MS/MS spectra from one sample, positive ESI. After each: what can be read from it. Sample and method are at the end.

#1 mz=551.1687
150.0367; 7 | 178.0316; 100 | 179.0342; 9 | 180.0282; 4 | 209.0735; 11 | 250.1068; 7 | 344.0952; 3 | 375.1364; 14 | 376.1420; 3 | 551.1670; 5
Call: Mass differences fit C6H8O6 to 375.1364. Formula candidates: C25H31N2O10S+, score 0.10. Retention time: 3.0 min.

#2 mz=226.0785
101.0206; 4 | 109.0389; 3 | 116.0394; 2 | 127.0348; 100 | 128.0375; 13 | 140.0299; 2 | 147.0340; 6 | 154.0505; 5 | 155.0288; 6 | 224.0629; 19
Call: C10H10F2N3O+; most likely C10H9F2N3O as [M+H]+. No structure assigned. Class: Benzene and substituted derivatives. A better scan would help confirm this. Retention time: 3.1 min.
Annotated peaks: 127.0348: C7H5F2+ (C3H5N3O lost); 147.0340: C8H4FN2+ (C2H6FNO lost); 155.0288: C8H5F2O+ (C2H5N3 lost)
Candidates for C10H9F2N3O [M+H]+, with the chance of each: 1-(2,4-difluorophenyl)-2-(1,2,4-triazol-1-yl)ethanol, OC(Cn1cncn1)c1ccc(F)cc1F 0.39; OC(Cn1cncn1)c1c(F)cccc1F (in silico) 0.04; none of these 0.57

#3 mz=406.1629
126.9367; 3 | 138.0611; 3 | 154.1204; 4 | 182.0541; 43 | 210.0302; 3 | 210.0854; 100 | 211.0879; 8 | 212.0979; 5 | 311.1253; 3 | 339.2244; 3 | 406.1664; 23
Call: Best ion formula, uncertain: C19H25ClN5O3+. Retention time: 3.2 min.
Annotated peaks: 182.0541: C7H8N3O3+; 210.0854: C9H12N3O3+; 406.1664: C19H25ClN5O3+ precursor

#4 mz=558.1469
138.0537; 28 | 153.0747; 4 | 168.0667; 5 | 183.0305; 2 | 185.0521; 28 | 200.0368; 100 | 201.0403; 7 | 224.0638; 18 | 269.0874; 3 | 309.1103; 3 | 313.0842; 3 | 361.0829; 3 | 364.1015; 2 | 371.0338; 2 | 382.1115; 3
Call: C22H23F3N5O9+; most likely C22H22F3N5O9 as [M+H]+. No structure assigned. A better scan would help confirm this. Retention time: 3.2 min.
Annotated peaks: 138.0537: C7H8NO2+; 224.0638: C7H9F3N3O2+
Candidates for C22H22F3N5O9 [M+H]+, with the chance of each: CC(O)(c1nc(OC2OC(C(=O)O)C(O)C(O)C2O)ncc1F)C(O)(Cn1cncn1)c1ccc(F)cc1F (in silico) 0.04; O=C(O)C1OC(Oc2ncc(F)c(C(CO)C(O)(Cn3cncn3)c3ccc(F)cc3F)n2)C(O)C(O)C1O (in silico) 0.03; O=C(O)C1OC(Oc2ncnc(C(CO)C(O)(Cn3cncn3)c3ccc(F)cc3F)c2F)C(O)C(O)C1O (in silico) 0.03; none of these 0.90

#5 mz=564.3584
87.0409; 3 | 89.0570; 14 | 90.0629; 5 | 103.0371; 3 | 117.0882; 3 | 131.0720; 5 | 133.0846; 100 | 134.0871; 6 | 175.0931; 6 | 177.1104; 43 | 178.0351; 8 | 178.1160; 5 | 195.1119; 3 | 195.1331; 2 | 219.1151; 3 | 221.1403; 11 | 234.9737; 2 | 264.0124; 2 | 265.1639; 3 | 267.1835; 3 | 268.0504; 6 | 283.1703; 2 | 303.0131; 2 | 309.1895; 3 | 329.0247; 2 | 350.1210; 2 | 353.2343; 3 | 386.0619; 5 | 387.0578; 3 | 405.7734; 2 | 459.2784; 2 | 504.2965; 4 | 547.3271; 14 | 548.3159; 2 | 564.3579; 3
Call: Likely dodecaethylene glycol, OCCOCCOCCOCCOCCOCCOCCOCCOCCOCCOCCOCCO (C24H50O13, [M+NH4]+). Class: Organooxygen compounds. Retention time: 3.3 min.
Annotated peaks: 133.0846: C6H13O3+; 177.1104: C8H17O4+; 221.1403: C13H19NO2+•; 547.3271: C24H51O13+ (NH3 lost); 564.3579: C24H54NO13+ precursor
Candidates for C24H50O13 [M+NH4]+, with the chance of each: dodecaethylene glycol, OCCOCCOCCOCCOCCOCCOCCOCCOCCOCCOCCOCCO 0.87; none of these 0.13

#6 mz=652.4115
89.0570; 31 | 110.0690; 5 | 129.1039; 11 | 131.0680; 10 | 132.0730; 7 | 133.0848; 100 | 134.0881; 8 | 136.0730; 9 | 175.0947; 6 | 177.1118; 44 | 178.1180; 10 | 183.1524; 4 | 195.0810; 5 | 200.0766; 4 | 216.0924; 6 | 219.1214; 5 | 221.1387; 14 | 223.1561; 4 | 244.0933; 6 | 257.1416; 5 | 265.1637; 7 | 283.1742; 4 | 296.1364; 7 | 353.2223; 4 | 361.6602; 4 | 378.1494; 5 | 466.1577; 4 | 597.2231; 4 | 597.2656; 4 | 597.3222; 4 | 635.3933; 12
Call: Likely HO-PEG14-OH, OCCOCCOCCOCCOCCOCCOCCOCCOCCOCCOCCOCCOCCOCCO (C28H58O15, [M+NH4]+). Class: Organooxygen compounds. Retention time: 3.5 min.
Annotated peaks: 133.0848: C6H13O3+; 175.0947: C8H15O4+; 177.1118: C8H17O4+; 200.0766: C5H14NO7+; 219.1214: C10H19O5+; 221.1387: C10H21O5+; 265.1637: C12H25O6+; 283.1742: C12H27O7+; 353.2223: C27H29+
Candidates for C28H58O15 [M+NH4]+, with the chance of each: HO-PEG14-OH, OCCOCCOCCOCCOCCOCCOCCOCCOCCOCCOCCOCCOCCOCCO 0.80; none of these 0.20

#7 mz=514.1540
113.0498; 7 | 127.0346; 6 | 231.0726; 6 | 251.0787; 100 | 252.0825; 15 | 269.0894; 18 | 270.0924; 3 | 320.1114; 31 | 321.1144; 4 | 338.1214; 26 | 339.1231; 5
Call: Best ion formula, uncertain: C21H23F3N5O7+. Retention time: 3.6 min.
Annotated peaks: 113.0498: C5H6FN2+

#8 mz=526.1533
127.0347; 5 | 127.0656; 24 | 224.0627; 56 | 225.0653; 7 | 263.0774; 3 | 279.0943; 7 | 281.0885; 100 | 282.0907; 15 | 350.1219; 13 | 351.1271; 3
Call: C22H23F3N5O7+; most likely C22H22F3N5O7 as [M+H]+. No structure assigned. Retention time: 3.7 min.
Annotated peaks: 127.0656: C6H8FN2+
Candidates for C22H22F3N5O7 [M+H]+, with the chance of each: CC(c1ncncc1F)C(Cn1cncn1)(OC1OC(C(=O)O)C(O)C(O)C1O)c1ccc(F)cc1F (in silico) 0.18; none of these 0.82

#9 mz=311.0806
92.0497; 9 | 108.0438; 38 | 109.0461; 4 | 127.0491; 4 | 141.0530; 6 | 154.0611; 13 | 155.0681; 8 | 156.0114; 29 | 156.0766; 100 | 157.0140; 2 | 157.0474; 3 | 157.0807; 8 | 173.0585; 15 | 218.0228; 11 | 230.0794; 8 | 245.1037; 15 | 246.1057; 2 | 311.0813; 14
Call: Likely Sulfadimethoxine, COc1cc(NS(=O)(=O)c2ccc(N)cc2)nc(OC)n1 (C12H14N4O4S, [M+H]+). Class: Benzene and substituted derivatives. Retention time: 3.8 min.
Annotated peaks: 92.0497: C6H6N+; 108.0438: C6H6NO+; 141.0530: C7H9O3+; 154.0611: C6H8N3O2+; 156.0114: C6H6NO2S+; 156.0766: C6H10N3O2+; 218.0228: C6H8N3O4S+ (C6H7N lost); 311.0813: C12H15N4O4S+ precursor
Candidates for C12H14N4O4S [M+H]+, with the chance of each: Sulfadimethoxine, COc1cc(NS(=O)(=O)c2ccc(N)cc2)nc(OC)n1 0.79; sulphamoprine, COc1cc(OC)nc(NS(=O)(=O)c2ccc(N)cc2)n1 0.09; Sulfadoxine, COc1ncnc(NS(=O)(=O)c2ccc(N)cc2)c1OC 0.05; none of these 0.07

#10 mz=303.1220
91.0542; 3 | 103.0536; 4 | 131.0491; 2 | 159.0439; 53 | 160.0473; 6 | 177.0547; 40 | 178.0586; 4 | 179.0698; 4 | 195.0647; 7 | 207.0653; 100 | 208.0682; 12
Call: Tentatively mycophenolic acid, COc1c(C)c2c(c(O)c1CC=C(C)CCC(=O)O)C(=O)OC2 (C17H20O6, [M+H-H2O]+). Class: Isocoumarans. Retention time: 3.8 min.
Annotated peaks: 103.0536: C8H7+; 159.0439: C10H7O2+; 177.0547: C10H9O3+; 195.0647: C10H11O4+; 207.0653: C11H11O4+ (C6H8O lost)
Candidates for C17H20O6 [M+H-H2O]+, with the chance of each: mycophenolic acid, COc1c(C)c2c(c(O)c1CC=C(C)CCC(=O)O)C(=O)OC2 0.55; COc1c(C)c2c(c(O)c1CC=C(C)CCC(=O)O)CC(=O)O2 0.03; none of these 0.42

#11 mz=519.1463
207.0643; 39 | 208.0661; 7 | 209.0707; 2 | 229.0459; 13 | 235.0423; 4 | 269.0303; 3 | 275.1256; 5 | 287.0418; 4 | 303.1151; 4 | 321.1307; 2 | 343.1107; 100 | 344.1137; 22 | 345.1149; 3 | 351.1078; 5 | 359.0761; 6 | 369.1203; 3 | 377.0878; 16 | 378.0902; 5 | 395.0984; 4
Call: Composition C23H28NaO12+; not identified further. Some main peaks are unassigned, so the spectrum may be mixed. Retention time: 3.8 min.

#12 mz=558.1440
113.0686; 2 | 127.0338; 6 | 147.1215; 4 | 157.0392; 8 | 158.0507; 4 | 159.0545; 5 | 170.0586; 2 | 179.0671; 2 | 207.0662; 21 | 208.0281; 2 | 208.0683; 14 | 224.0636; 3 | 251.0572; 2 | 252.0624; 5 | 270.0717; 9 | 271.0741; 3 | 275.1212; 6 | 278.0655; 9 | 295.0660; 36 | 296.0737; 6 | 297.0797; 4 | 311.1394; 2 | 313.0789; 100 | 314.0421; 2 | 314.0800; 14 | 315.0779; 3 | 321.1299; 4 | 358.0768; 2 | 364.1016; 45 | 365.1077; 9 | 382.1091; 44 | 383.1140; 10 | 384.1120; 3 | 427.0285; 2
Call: Best ion formula, uncertain: C22H23F3N5O9+. Retention time: 4.0 min.
Annotated peaks: 159.0545: C9H7N2O+

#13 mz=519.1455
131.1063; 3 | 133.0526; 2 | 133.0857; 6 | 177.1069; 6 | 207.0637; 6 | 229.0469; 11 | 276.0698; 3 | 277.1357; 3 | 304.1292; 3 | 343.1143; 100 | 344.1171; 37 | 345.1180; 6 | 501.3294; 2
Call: [M+Na]+ of C23H28O12; a weak lead is mycophenolic acid acyl glucuronide, COc1c(C)c2c(c(O)c1CC=C(C)CCC(=O)OC1OC(C(=O)O)C(O)C(O)C1O)C(=O)OC2 or something close to it. Class: Organooxygen compounds. Retention time: 4.0 min.
Annotated peaks: 133.0857: C6H13O3+; 207.0637: C11H11O4+; 343.1143: C17H20NaO6+
Candidates for C23H28O12 [M+Na]+, with the chance of each: mycophenolic acid acyl glucuronide, COc1c(C)c2c(c(O)c1CC=C(C)CCC(=O)OC1OC(C(=O)O)C(O)C(O)C1O)C(=O)OC2 0.57; mycophenolic acid glucuronide, COc1c(C)c2c(c(OC3OC(C(=O)O)C(O)C(O)C3O)c1CC=C(C)CCC(=O)O)C(=O)OC2 0.25; none of these 0.18

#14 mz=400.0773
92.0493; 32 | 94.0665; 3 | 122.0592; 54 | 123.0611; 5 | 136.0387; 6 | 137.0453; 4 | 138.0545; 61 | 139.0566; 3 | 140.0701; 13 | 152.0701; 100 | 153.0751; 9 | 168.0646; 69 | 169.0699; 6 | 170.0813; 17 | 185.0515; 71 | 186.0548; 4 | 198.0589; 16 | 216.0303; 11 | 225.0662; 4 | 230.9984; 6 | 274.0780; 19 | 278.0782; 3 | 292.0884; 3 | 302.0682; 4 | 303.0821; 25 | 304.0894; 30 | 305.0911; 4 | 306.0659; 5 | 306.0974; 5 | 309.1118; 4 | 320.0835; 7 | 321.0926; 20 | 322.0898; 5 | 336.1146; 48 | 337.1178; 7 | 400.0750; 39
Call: Likely COc1ccnc(CS(=O)(=O)c2nc3ccc(OC(F)F)cc3[nH]2)c1OC (C16H15F2N3O5S, [M+H]+). Class: Benzimidazoles. Retention time: 4.1 min.
Annotated peaks: 122.0592: C7H8NO+; 185.0515: C8H7F2N2O+; 306.0659: C14H10F2N3O3+ (C2H6O2S lost); 321.0926: C15H16FN3O2S+•; 336.1146: C16H16F2N3O3+ (O2S lost); 400.0750: C16H16F2N3O5S+ precursor
Candidates for C16H15F2N3O5S [M+H]+, with the chance of each: COc1ccnc(CS(=O)(=O)c2nc3ccc(OC(F)F)cc3[nH]2)c1OC 0.80; none of these 0.20

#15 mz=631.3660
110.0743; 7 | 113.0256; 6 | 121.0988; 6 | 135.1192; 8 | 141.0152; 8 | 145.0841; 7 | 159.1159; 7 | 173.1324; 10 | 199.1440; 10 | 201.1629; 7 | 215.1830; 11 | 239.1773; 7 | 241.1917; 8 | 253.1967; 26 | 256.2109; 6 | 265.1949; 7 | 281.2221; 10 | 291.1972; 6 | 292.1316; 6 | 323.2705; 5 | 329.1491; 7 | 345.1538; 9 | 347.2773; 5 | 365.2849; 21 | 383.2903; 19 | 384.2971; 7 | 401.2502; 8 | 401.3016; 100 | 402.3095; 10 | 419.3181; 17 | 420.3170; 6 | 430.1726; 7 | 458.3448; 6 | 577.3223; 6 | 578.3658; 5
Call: By mass alone: 173.1324 C13H17+, 159.1159 C12H15+. Retention time: 4.4 min.

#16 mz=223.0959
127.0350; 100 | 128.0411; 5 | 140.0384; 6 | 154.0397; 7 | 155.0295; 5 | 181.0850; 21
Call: Best ion formula, uncertain: C12H15O4+. Some main peaks are unassigned, so the spectrum may be mixed. Retention time: 4.7 min.

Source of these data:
Organism or sample type: Homo sapiens
MS platform: maXis
Study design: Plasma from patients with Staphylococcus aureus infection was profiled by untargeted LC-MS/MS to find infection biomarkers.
Material: plasma
Dataset: S aureus infection biomarkers
Keywords: GNPS, Metabolomics, plasma, human
